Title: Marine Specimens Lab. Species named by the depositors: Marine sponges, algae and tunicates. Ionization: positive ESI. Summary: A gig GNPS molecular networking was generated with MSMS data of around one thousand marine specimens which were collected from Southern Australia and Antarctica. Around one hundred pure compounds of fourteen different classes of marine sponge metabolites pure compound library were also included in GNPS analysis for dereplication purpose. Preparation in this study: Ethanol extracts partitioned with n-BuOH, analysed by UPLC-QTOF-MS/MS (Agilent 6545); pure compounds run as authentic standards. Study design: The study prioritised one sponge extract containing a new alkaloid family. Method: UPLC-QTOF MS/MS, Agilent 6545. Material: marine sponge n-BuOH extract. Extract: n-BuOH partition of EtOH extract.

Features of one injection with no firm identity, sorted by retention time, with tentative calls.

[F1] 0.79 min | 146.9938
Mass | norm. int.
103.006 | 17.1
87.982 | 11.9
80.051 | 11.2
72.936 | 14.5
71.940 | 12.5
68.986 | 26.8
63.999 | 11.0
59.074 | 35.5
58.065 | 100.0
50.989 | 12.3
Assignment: Reads as inorganic or metal-containing ion. A better scan would help confirm this.

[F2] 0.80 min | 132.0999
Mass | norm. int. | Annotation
77.040 | 4.4 | 
72.937 | 19.3 | 
62.022 | 9.3 | 
60.075 | 5.6 | 
59.073 | 4.6 | 
58.933 | 4.3 | 
58.065 | 100.0 | C3H8N+
56.944 | 13.3 | 
55.935 | 21.1 | 
53.939 | 9.8 | 
Assignment: C6H14NO2+; most likely C6H13NO2 as [M+H]+. No structure assigned. Likely class: Carboxylic acids and derivatives.

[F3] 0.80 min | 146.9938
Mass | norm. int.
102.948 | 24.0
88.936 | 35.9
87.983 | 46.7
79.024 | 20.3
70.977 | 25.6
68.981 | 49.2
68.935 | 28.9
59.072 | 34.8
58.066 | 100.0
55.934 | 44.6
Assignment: Reads as inorganic or metal-containing ion. A better scan would help confirm this.

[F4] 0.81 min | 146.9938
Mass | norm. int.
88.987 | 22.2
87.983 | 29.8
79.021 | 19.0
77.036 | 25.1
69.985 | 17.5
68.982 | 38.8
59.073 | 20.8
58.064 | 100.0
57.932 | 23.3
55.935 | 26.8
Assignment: Reads as inorganic or metal-containing ion. A better scan would help confirm this.

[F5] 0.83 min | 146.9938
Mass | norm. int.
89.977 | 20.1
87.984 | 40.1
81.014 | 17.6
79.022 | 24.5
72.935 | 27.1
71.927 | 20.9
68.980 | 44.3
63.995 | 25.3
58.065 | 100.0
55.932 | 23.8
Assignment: Reads as inorganic or metal-containing ion. A better scan would help confirm this.

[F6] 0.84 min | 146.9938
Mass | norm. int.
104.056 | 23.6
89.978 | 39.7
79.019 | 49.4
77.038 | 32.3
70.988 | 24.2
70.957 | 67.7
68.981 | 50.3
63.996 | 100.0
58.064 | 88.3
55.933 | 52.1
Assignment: Reads as inorganic or metal-containing ion. A better scan would help confirm this.

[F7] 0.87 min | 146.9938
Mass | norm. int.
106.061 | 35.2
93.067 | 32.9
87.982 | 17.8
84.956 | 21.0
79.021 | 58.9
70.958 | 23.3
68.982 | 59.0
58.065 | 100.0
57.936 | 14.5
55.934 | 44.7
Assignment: Reads as inorganic or metal-containing ion. A better scan would help confirm this.

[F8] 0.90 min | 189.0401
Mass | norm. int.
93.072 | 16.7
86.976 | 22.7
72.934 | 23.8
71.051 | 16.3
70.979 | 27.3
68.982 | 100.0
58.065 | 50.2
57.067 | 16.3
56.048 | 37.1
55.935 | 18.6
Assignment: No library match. No formula scored well. Fragments with one fitting formula: 56.048 C3H6N+.

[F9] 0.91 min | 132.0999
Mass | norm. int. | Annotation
77.039 | 3.3 | 
72.936 | 18.5 | 
71.933 | 4.6 | 
70.066 | 6.7 | C4H8N+
61.010 | 4.4 | 
59.071 | 15.8 | 
58.065 | 100.0 | C3H8N+
56.942 | 4.0 | 
56.050 | 10.1 | C3H6N+
55.935 | 17.8 | 
Assignment: C6H14NO2+; most likely C6H13NO2 as [M+H]+. No structure assigned.

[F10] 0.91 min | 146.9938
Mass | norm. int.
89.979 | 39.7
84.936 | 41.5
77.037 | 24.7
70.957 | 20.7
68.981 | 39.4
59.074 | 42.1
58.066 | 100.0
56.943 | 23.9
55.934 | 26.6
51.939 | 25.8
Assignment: Reads as inorganic or metal-containing ion. A better scan would help confirm this.

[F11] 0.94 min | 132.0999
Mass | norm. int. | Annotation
72.936 | 6.0 | 
71.927 | 2.4 | 
64.924 | 3.2 | 
63.997 | 4.2 | 
60.076 | 2.3 | 
59.072 | 14.1 | 
58.065 | 100.0 | C3H8N+
56.940 | 3.0 | 
56.048 | 3.3 | 
55.933 | 16.1 | 
Assignment: C6H14NO2+; most likely C6H13NO2 as [M+H]+. No structure assigned. Likely class: Carboxylic acids and derivatives.

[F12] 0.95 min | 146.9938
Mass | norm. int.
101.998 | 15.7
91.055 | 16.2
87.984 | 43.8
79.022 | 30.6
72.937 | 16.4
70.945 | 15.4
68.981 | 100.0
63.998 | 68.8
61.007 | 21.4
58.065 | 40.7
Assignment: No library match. No formula scored well.

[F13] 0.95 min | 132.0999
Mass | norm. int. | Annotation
90.044 | 8.4 | 
72.939 | 4.5 | 
71.938 | 5.8 | 
68.982 | 4.4 | 
63.998 | 11.6 | 
58.065 | 100.0 | C3H8N+
56.941 | 7.6 | 
56.052 | 4.3 | 
55.933 | 12.9 | 
53.939 | 6.2 | 
Assignment: C6H14NO2+; most likely C6H13NO2 as [M+H]+. No structure assigned.

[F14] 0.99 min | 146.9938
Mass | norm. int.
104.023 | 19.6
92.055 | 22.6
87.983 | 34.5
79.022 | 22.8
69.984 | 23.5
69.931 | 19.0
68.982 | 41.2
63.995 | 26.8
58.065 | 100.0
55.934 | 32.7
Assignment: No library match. No formula scored well.

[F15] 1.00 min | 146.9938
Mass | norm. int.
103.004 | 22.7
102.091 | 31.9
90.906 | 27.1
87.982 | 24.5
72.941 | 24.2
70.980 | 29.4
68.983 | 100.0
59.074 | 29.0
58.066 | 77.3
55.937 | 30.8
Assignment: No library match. No formula scored well. Neutral losses: CO2 to 103.004.

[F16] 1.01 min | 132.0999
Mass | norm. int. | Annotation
77.037 | 9.7 | 
72.937 | 8.1 | 
61.011 | 5.7 | 
60.082 | 11.9 | C3H10N+
59.073 | 6.4 | 
58.066 | 100.0 | C3H8N+
56.943 | 16.0 | 
56.049 | 10.0 | C3H6N+
55.933 | 7.6 | 
51.022 | 11.9 | C4H3+
Assignment: C6H14NO2+; most likely C6H13NO2 as [M+H]+. No structure assigned.

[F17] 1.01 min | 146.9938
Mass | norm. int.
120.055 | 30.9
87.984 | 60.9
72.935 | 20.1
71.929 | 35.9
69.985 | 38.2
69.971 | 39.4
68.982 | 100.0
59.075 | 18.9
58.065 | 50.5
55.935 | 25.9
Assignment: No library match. No formula scored well.

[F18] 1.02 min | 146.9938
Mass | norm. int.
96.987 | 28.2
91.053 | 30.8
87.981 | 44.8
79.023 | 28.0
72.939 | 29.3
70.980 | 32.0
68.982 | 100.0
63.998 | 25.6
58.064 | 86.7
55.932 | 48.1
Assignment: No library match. No formula scored well.

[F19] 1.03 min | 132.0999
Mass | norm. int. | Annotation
77.039 | 9.6 | 
73.935 | 4.1 | 
65.037 | 5.2 | C5H5+
63.997 | 7.0 | 
61.010 | 3.0 | 
60.081 | 5.6 | C3H10N+
59.070 | 22.4 | 
58.065 | 100.0 | C3H8N+
56.942 | 10.5 | 
55.933 | 13.7 | 
Assignment: C6H14NO2+; most likely C6H13NO2 as [M+H]+. No structure assigned.

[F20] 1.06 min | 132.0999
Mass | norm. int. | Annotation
72.937 | 11.6 | 
63.998 | 6.1 | 
60.080 | 11.2 | C3H10N+
59.069 | 12.0 | 
58.993 | 4.3 | 
58.065 | 100.0 | C3H8N+
56.942 | 8.6 | 
56.051 | 3.7 | 
55.956 | 3.5 | 
55.933 | 11.3 | 
Assignment: C6H14NO2+; most likely C6H13NO2 as [M+H]+. No structure assigned.

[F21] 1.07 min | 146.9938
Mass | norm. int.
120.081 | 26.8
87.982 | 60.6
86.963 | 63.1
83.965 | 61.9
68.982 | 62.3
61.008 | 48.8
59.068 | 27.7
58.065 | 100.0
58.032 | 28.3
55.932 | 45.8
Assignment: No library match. No formula scored well.

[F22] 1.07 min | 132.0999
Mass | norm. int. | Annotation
86.965 | 3.0 | 
72.935 | 5.4 | 
70.941 | 4.0 | 
63.022 | 3.9 | 
60.080 | 2.9 | 
60.047 | 2.9 | 
59.072 | 18.9 | 
58.065 | 100.0 | C3H8N+
56.941 | 6.9 | 
55.935 | 13.2 | 
Assignment: C6H14NO2+; most likely C6H13NO2 as [M+H]+. No structure assigned.

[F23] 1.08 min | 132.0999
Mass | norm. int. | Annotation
91.937 | 5.4 | 
79.055 | 5.1 | C6H7+
77.037 | 6.4 | 
72.936 | 6.0 | 
65.039 | 4.4 | C5H5+
63.995 | 4.9 | 
59.070 | 8.6 | 
58.065 | 100.0 | C3H8N+
56.942 | 10.6 | 
55.934 | 19.0 | 
Assignment: C6H14NO2+; most likely C6H13NO2 as [M+H]+. No structure assigned.

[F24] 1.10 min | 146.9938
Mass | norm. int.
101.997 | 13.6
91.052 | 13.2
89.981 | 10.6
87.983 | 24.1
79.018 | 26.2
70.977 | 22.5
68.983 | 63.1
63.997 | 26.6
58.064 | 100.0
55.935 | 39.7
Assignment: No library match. No formula scored well.

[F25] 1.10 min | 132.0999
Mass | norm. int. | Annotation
119.034 | 3.8 | 
102.950 | 2.8 | 
79.057 | 3.0 | 
72.935 | 8.6 | 
59.073 | 5.9 | 
59.061 | 3.1 | 
58.065 | 100.0 | C3H8N+
56.940 | 16.6 | 
56.051 | 3.4 | 
55.934 | 34.4 | 
Assignment: C6H14NO2+; most likely C6H13NO2 as [M+H]+. No structure assigned.

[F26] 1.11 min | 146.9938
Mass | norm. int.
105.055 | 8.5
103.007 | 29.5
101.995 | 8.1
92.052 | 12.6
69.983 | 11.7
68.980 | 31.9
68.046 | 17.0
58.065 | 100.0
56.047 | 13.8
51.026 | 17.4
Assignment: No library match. No formula scored well.

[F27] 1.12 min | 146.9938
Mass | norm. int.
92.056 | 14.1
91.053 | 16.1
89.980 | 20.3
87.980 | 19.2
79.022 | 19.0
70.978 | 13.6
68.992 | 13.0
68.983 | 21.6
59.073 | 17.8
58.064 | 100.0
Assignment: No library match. No formula scored well.

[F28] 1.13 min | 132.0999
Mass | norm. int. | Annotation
89.036 | 3.6 | 
63.998 | 5.2 | 
63.025 | 3.7 | 
60.080 | 3.2 | 
59.069 | 13.9 | 
58.066 | 100.0 | C3H8N+
56.941 | 10.3 | 
55.934 | 19.9 | 
53.937 | 5.8 | 
51.021 | 3.6 | 
Assignment: C6H14NO2+; most likely C6H13NO2 as [M+H]+. No structure assigned.

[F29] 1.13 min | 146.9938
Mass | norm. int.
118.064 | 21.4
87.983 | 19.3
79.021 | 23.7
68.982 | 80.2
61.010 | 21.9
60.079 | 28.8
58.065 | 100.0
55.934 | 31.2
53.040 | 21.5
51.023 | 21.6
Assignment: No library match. No formula scored well.

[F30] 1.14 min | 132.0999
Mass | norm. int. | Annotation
77.043 | 3.0 | 
72.938 | 14.7 | 
63.997 | 6.1 | 
60.081 | 4.0 | C3H10N+
59.073 | 8.9 | 
58.066 | 100.0 | C3H8N+
56.943 | 7.0 | 
55.955 | 4.5 | 
55.936 | 16.4 | 
51.024 | 6.6 | C4H3+
Assignment: C6H14NO2+; most likely C6H13NO2 as [M+H]+. No structure assigned.

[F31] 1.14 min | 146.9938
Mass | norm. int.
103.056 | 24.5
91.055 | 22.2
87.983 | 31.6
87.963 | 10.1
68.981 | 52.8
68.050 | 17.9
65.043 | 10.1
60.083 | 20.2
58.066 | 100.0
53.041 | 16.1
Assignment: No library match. No formula scored well.

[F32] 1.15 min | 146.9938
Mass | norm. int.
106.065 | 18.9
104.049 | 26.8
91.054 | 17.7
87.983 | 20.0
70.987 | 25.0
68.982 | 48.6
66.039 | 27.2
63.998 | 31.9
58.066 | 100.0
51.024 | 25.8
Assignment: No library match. No formula scored well.

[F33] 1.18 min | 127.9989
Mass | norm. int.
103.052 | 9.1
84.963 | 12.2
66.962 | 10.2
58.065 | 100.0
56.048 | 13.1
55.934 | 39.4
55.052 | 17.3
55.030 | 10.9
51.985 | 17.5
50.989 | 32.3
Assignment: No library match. No formula scored well.

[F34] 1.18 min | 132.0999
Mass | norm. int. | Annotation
119.031 | 2.8 | 
79.021 | 2.8 | 
72.937 | 20.7 | 
59.074 | 7.7 | 
58.066 | 100.0 | C3H8N+
56.942 | 10.9 | 
56.048 | 3.6 | 
55.933 | 13.4 | 
53.938 | 3.1 | 
51.022 | 4.8 | C4H3+
Assignment: C6H14NO2+; most likely C6H13NO2 as [M+H]+. No structure assigned.
